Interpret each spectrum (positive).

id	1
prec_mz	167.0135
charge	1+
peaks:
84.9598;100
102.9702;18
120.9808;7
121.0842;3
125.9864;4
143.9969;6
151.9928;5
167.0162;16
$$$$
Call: Likely inorganic or metal-containing ion. Observed at 0.9 min.

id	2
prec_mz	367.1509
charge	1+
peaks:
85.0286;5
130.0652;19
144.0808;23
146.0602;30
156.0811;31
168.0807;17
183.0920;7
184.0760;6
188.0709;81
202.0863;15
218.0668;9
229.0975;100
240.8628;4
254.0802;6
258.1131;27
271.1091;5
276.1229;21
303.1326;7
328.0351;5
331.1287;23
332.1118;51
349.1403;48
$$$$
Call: Precursor loses H2O to 349.1403, 2 H2O to 331.1287. Likely 1-beta-D-Glucopyranosyl-L-tryptophan, NC(Cc1cn(C2OC(CO)C(O)C(O)C2O)c2ccccc12)C(=O)O or a close isomer (C17H22N2O7, [M+H]+). Observed at 1.0 min.
Ranked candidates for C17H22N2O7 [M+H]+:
Tryptophan 2-C-mannoside, NC(Cc1c(C2OC(CO)C(O)C(O)C2O)[nH]c2ccccc12)C(=O)O (0.30)
1-beta-D-Glucopyranosyl-L-tryptophan, NC(Cc1cn(C2OC(CO)C(O)C(O)C2O)c2ccccc12)C(=O)O (0.22)
O=C(O)C1Cc2c([nH]c3ccccc23)C(C(O)C(O)C(O)C(O)CO)N1 (0.03)
something else (0.45)

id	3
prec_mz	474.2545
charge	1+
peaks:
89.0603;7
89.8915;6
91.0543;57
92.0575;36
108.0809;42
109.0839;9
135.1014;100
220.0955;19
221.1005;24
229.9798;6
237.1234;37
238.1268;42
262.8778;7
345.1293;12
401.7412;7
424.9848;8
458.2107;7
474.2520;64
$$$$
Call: Fragments with one fitting formula: 135.1014 C6H15O3+, 108.0809 C7H10N+, 91.0543 C7H7+, 89.0603 C4H9O2+. Often a marker: 91.0543 (benzyl or tropylium); isomers are possible. Observed at 1.1 min.

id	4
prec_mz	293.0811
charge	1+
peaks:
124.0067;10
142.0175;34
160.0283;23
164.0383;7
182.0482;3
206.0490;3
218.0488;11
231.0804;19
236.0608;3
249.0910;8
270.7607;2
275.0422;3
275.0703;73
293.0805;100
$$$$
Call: Likely calcium adduct ion: CaC12H17N2O4+. Observed at 1.1 min.

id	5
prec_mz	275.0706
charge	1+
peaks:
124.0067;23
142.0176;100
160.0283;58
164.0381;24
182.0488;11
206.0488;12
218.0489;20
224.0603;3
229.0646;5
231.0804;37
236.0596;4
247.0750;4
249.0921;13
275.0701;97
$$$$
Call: Likely calcium adduct ion: CaC12H15N2O3+. Observed at 1.2 min.

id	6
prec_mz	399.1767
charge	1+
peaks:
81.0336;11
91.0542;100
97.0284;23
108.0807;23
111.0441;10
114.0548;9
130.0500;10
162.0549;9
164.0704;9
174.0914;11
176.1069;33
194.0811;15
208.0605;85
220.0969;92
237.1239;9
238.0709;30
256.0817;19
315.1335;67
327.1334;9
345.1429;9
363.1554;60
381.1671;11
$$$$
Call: Likely metal adduct ion. Observed at 1.2 min.

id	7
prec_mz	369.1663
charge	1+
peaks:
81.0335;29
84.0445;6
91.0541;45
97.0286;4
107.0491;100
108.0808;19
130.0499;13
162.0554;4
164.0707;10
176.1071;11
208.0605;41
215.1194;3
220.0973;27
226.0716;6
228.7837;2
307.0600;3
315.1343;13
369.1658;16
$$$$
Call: Precursor loses 3 H2O to 315.1343. Likely formula C17H24N2O7 ([M+H]+, ion C17H25N2O7+). Observed at 1.4 min.

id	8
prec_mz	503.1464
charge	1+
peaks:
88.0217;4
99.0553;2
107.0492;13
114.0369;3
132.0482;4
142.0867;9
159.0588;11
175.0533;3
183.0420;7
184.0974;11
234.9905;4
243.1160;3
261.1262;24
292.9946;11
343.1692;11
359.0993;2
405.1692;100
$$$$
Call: Precursor loses H3PO4 to 405.1692. Likely formula C17H31N2O11PS ([M+H]+, ion C17H32N2O11PS+). Class: Carboxylic acids and derivatives. Observed at 1.5 min.
Ranked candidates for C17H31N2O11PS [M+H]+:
CC(O)(CC(=O)O)CC(=O)SCCNC(=O)CCNC(=O)C(O)C(C)(C)COP(=O)(O)O (in silico) (0.12)
something else (0.88)

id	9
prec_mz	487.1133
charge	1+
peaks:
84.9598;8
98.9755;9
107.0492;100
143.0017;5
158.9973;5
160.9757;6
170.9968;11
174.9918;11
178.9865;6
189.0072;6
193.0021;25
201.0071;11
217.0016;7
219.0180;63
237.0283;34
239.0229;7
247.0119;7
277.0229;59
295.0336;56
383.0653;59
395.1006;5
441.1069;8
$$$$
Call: Fragments with one fitting formula: 107.0492 C7H7O+. Candidate ion formulas, none certain: C18H23N4O10S+, score 0.38. Observed at 1.5 min.

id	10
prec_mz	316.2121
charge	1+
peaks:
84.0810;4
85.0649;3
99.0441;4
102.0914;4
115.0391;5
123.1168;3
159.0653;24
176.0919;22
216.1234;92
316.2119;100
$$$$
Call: Tentatively COC(=O)CCC(=O)OCCN1C(C)(C)CC(O)CC1(C)C (C16H29NO5, [M+H]+). Observed at 1.5 min.
Ranked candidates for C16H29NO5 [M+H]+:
COC(=O)CCC(=O)OCCN1C(C)(C)CC(O)CC1(C)C (0.66)
C=C(CC(=O)OC)OOCCN1C(C)(C)CC(O)CC1(C)C (0.06)
COC(=O)CCC(=O)OCCN1C(C)(C)CCC(O)C1(C)C (0.03)
something else (0.25)

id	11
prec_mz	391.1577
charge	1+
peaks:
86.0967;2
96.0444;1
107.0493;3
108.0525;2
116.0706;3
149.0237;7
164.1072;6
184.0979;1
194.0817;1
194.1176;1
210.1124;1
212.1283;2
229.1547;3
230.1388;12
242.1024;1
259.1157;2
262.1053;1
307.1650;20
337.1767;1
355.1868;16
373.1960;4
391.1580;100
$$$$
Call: Precursor loses C5H8O4 to 259.1157. Ion formula C15H28NaO10+; adduct and structure open. This ion alone may not settle the call. Observed at 1.5 min.

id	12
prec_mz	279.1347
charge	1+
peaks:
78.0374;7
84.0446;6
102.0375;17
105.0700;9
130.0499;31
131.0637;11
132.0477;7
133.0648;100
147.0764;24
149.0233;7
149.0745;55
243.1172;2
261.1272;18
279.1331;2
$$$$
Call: Fragments with one fitting formula: 147.0764 C5H11N2O3+, 130.0499 C5H8NO3+, 105.0700 C8H9+, 84.0446 C4H6NO+. Observed at 1.5 min.

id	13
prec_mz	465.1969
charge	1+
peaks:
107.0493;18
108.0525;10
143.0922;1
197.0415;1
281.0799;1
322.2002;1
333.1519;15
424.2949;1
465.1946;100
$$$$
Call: Best ion formula, uncertain: C18H34NaO12+. This ion alone may not settle the call. Observed at 1.6 min.

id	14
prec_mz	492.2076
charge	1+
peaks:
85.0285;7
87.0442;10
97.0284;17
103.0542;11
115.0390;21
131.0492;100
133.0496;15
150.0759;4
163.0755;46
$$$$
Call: Tentatively COc1cc(C=CCO)ccc1OC1OC(COC2OCC(O)(CO)C2O)C(O)C(O)C1O or a related isomer (C21H30O12, [M+NH4]+). Observed at 1.6 min.
Ranked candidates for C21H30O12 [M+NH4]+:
COc1cc(C=CCO)ccc1OC1OC(CO)C(O)C(OC2OCC(O)(CO)C2O)C1O (0.06)
COc1cc(C=CCOC2OC(COC3OCC(O)(CO)C3O)C(O)C(O)C2O)ccc1O (0.04)
COc1cc(C=CCO)ccc1OC1OC(COC2OCC(O)(CO)C2O)C(O)C(O)C1O (0.04)
something else (0.86)

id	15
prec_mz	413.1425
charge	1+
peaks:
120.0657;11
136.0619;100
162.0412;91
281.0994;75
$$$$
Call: Precursor loses C5H8O4 to 281.0994. Likely N6-Threonylcarbamoyladenosine, CC(O)C(NC(=O)Nc1ncnc2c1ncn2C1OC(CO)C(O)C1O)C(=O)O (C15H20N6O8, [M+H]+). Observed at 1.7 min.
Ranked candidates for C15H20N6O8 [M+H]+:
N6-Threonylcarbamoyladenosine, CC(O)C(NC(=O)Nc1ncnc2c1ncn2C1OC(CO)C(O)C1O)C(=O)O (0.76)
something else (0.24)

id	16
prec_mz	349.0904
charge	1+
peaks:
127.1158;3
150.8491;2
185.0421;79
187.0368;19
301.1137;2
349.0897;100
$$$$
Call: Precursor loses C6H10O5 to 187.0368. Fragment formulas: 187.0368 C9H8NaO3+, 185.0421 C6H10NaO5+. Tentatively Coumaroyl Hexoside, O=C(C=Cc1ccc(O)cc1)OC1OC(CO)C(O)C(O)C1O or a related isomer (C15H18O8, [M+Na]+). Observed at 1.7 min.

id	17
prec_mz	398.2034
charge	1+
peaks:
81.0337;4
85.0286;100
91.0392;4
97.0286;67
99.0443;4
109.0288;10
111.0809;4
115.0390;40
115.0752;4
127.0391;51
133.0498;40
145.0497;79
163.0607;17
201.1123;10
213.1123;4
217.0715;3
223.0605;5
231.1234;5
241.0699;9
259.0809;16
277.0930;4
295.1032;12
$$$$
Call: Tentatively C=C(C)CCOC1OC(COC2OCC(O)C(O)C2O)C(O)C(O)C1O or a related isomer (C16H28O10, [M+NH4]+). Observed at 1.8 min.
Ranked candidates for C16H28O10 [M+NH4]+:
C=C(C)CCOC1OC(COC2OCC(O)C(O)C2O)C(O)C(O)C1O (0.08)
C=C(C)CCOC1OC(COC2OC(CO)C(O)C2O)C(O)C(O)C1O (0.05)
CCC=CCOC1OC(COC2OCC(O)C(O)C2O)C(O)C(O)C1O (0.05)
something else (0.82)

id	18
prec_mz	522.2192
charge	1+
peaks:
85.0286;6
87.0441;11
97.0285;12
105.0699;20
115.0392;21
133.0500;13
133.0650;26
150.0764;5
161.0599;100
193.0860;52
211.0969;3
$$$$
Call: Fragment formulas: 193.0860 C11H13O3+, 161.0599 C10H9O2+. Tentatively COc1cc(C=CCO)cc(OC)c1OC1OC(CO)C(O)C(O)C1OC1OCC(O)(CO)C1O or a related isomer (C22H32O13, [M+NH4]+). Class: Organooxygen compounds. Observed at 1.8 min.
Ranked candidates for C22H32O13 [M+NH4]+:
Tinosinen, COc1cc(C=CCO)cc(OC)c1OC1OC(CO)C(O)C(OC2OCC(O)(CO)C2O)C1O (0.28)
COc1cc(C=CCO)cc(OC)c1OC1OC(CO)C(O)C(O)C1OC1OCC(O)(CO)C1O (0.19)
COc1cc(C=CCO)cc(OC2OC(CO)C(O)C(O)C2OC2OCC(O)(CO)C2O)c1OC (0.05)
COc1cc(C=CCO)cc(OC)c1OC1OCC(O)(COC2OC(CO)C(O)C(O)C2O)C1O (0.05)
COc1cc(C=CCO)cc(OC)c1OC1OC(COC2OCC(O)(CO)C2O)C(O)C(O)C1O (0.05)
something else (0.38)

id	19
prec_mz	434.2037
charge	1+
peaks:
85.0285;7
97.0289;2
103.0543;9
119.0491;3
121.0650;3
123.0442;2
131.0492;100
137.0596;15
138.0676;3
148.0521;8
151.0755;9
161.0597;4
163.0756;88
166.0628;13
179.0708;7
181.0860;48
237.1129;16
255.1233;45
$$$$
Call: Tentatively COc1cc(C=CCO)ccc1OC(CO)COC1OC(CO)C(O)C(O)C1O or a related isomer (C19H28O10, [M+NH4]+). Observed at 1.8 min.
Ranked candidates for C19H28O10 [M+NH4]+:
COc1cc(C=CCO)ccc1OC(CO)COC1OC(CO)C(O)C(O)C1O (0.28)
COc1cc(C=CCOC(CO)COC2OC(CO)C(O)C(O)C2O)ccc1O (0.13)
something else (0.59)

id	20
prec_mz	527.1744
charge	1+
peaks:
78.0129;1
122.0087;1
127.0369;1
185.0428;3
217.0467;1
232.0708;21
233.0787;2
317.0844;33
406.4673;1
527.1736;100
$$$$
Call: Assigned ions: 317.0844 C11H18NaO9+, 185.0428 C6H10NaO5+. Tentatively COc1cc(C=CCO)cc(OC)c1OC1OC(CO)C(O)C(O)C1OC1OCC(O)(CO)C1O or a related isomer (C22H32O13, [M+Na]+). Class: Organooxygen compounds. Observed at 1.8 min.
Ranked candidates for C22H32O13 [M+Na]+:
COc1cc(C=CCO)cc(OC)c1OC1OC(CO)C(O)C(O)C1OC1OCC(O)(CO)C1O (0.19)
Tinosinen, COc1cc(C=CCO)cc(OC)c1OC1OC(CO)C(O)C(OC2OCC(O)(CO)C2O)C1O (0.16)
COc1cc(C=CCO)cc(OC)c1OC1OC(CO)C(O)C(OC2OCC(O)(OC)C2O)C1O (0.04)
something else (0.61)

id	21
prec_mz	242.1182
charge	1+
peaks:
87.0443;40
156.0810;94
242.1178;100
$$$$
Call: Likely formula C15H16NO2 ([M]+, ion C15H16NO2+). Observed at 1.8 min.
Ranked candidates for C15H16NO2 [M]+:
O=C(O)CCC[n+]1ccc(-c2ccccc2)cc1 (in silico) (0.22)
something else (0.78)

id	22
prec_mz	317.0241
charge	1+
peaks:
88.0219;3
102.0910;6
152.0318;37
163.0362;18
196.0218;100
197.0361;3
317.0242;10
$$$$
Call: Best ion formula, uncertain: C9H14N2NaO5S2+. Observed at 1.9 min.

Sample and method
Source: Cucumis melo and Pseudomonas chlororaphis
MS platform: Q Exactive
Preparation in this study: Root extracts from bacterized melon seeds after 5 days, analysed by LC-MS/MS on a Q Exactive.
Material: seed root
Strain: FZB42
Setting: root position: inicio
Time: 5 days
Study: Bacterized roots 3
